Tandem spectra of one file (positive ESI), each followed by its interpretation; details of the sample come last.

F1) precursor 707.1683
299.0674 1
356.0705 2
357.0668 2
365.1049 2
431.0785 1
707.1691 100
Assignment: Likely siloxane background ion. This scan alone may not settle the call. Estimated probability 0.93. RT 600 s.

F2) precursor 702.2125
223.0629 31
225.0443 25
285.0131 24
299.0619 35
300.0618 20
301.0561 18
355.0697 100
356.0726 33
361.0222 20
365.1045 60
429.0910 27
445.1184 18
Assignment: Likely siloxane background ion. Estimated probability 0.95. RT 600 s.

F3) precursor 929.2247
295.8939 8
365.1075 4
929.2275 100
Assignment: Likely siloxane background ion. This scan alone may not settle the call. Estimated probability 0.93. RT 682 s.

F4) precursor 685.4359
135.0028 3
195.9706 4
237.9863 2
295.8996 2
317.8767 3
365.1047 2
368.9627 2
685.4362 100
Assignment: Ion formula probably C42H63NaO4P+. This ion alone may not settle the call. RT 705 s.

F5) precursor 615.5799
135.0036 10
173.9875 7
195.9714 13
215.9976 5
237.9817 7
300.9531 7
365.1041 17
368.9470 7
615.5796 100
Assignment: Likely inorganic or metal-containing ion. This scan alone may not settle the call. Estimated probability 0.78. RT 707 s.

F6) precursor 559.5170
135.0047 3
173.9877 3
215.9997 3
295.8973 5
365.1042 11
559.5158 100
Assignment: Composition C34H68N2NaO2+; not identified further. This ion alone may not settle the call. RT 713 s.

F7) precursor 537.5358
281.2957 14 C18H37N2+
282.2795 100 C18H36NO+
283.2825 22
299.3048 19
300.3109 4
Assignment: Tentatively N-[2-(hexadecanoylamino)ethyl]hexadecanamide, CCCCCCCCCCCCCCCC(=O)NCCNC(=O)CCCCCCCCCCCCCCC or a related isomer (C34H68N2O2, [M+H]+). Estimated probability 0.68. RT 717 s.
Possible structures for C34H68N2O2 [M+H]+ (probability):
- N-[2-(hexadecanoylamino)ethyl]hexadecanamide, CCCCCCCCCCCCCCCC(=O)NCCNC(=O)CCCCCCCCCCCCCCC, p=68%
- other, p=32%

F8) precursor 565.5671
281.2958 16 C18H37N2+
282.2799 95 C18H36NO+
283.2812 17
284.2869 3
299.3060 22 C18H39N2O+
300.3109 4
309.3294 15
310.3114 100 C20H40NO+
311.3150 28
327.3365 21 C20H43N2O+
328.3389 6
365.1054 6
565.5687 14 precursor
Assignment: Tentatively N-[2-(hexadecanoylamino)ethyl]octadecanamide, CCCCCCCCCCCCCCCCCC(=O)NCCNC(=O)CCCCCCCCCCCCCCC or a related isomer (C36H72N2O2, [M+H]+). Class: Fatty Acyls. Estimated probability 0.55. RT 786 s.
Possible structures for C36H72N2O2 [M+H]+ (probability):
- N-[2-(hexadecanoylamino)ethyl]octadecanamide, CCCCCCCCCCCCCCCCCC(=O)NCCNC(=O)CCCCCCCCCCCCCCC, p=55%
- other, p=45%

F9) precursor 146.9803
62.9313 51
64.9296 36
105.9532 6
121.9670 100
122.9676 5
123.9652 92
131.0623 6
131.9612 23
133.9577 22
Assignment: Likely inorganic or metal-containing ion. Estimated probability 0.80. RT 787 s.

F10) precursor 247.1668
83.0626 4
107.0618 10
124.0875 100 C6H10N3+
125.0894 6
148.0886 28
165.1149 9 C8H13N4+ (C4H6N2 lost)
Assignment: Ion formula probably C12H19N6+. Estimated probability 0.74. RT 790 s.

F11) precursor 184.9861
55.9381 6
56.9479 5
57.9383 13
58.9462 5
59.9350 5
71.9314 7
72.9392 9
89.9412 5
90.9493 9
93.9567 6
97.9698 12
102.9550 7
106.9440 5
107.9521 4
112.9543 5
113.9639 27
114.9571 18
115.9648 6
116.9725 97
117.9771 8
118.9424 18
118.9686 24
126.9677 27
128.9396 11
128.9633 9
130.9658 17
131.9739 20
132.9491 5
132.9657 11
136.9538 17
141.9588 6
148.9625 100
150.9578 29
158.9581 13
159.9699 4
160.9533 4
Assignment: Likely inorganic or metal-containing ion. Estimated probability 0.80. RT 795 s.

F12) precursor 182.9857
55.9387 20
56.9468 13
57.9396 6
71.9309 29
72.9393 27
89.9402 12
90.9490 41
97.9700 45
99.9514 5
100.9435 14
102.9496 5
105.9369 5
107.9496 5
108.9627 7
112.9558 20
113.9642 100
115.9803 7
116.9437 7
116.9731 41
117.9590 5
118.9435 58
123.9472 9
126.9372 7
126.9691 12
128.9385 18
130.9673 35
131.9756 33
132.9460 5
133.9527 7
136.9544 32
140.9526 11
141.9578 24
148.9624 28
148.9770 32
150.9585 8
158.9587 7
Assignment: Likely inorganic or metal-containing ion. Estimated probability 0.80. RT 799 s.

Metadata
Source given for the study: food metagenome
Mass spectrometer: maXis
Method: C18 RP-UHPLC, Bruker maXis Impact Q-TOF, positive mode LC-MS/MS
Material: food and beverage
Extract: ethanol
Data set: Global Foodomics dataset 3500
